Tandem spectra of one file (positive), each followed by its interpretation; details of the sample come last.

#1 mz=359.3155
strong (>30%): 341.306 [C21H41O3+ (H2O lost)] 267.268 [C18H35O+ (C3H8O3 lost)] 268.275
medium (5-30%): 342.308 81.069 [C6H9+] 285.276 [C18H37O2+ (C3H6O2 lost)] 85.101 [C6H13+] 111.113 95.083 109.102 [C8H13+] 249.263 137.137 277.707 99.114 114.139 250.276 267.179 259.165 117.058 342.266 83.082 123.115
Interpretation: Probably MG 18:0, C21H42O4, as [M+H]+. Retention 638 s.

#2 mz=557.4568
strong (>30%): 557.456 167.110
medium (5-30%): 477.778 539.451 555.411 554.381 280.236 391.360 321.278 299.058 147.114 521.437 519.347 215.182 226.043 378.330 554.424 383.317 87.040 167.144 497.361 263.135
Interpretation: Best ion formula, uncertain: C36H61O4+. Retention 657 s.

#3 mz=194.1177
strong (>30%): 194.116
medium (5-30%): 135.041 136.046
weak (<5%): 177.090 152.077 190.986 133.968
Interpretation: Best ion formula, uncertain: C11H16NO2+. Retention 642 s.

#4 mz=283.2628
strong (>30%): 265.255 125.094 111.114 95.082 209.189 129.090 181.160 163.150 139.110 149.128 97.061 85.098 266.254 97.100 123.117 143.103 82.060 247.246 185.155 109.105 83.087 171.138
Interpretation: Fragments with one fitting formula: 123.117 C9H15+, 97.100 C7H13+, 83.087 C6H11+. Retention 632 s.

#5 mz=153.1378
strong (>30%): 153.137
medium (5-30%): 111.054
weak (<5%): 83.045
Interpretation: Best ion formula, uncertain: C9H17N2+. This scan alone may not settle the call. Retention 646 s.

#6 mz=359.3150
strong (>30%): 341.306 [C21H41O3+ (H2O lost)] 267.270 [C18H35O+ (C3H8O3 lost)]
medium (5-30%): 123.115 [C9H15+] 95.081 342.302 85.101 [C6H13+] 97.100 [C7H13+] 103.074 [C5H11O2+] 297.167 83.081 151.145 135.115 [C10H15+] 111.118 343.327 285.274 87.042 109.101 [C8H13+] 217.182 82.070 191.024 85.062 265.246
Interpretation: Tentatively the lipid MG 18:0 (C21H42O4, [M+H]+). Retention 637 s.

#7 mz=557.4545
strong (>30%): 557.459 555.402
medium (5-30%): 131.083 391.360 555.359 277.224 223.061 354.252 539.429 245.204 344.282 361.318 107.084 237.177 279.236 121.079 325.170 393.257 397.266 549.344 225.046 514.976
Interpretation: Best ion formula, uncertain: C36H61O4+. This scan alone may not settle the call. Retention 653 s.

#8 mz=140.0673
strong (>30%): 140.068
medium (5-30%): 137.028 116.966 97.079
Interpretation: Ion formula C5H11NNaO2+; adduct and structure open. This ion alone may not settle the call. Retention 634 s.

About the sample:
Sample origin: Mus musculus
Acquired on: maXis
Preparation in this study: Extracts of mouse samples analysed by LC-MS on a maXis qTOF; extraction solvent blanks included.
Sample metadata: genotype: Iga knockout; model: MUP-uPA
Study: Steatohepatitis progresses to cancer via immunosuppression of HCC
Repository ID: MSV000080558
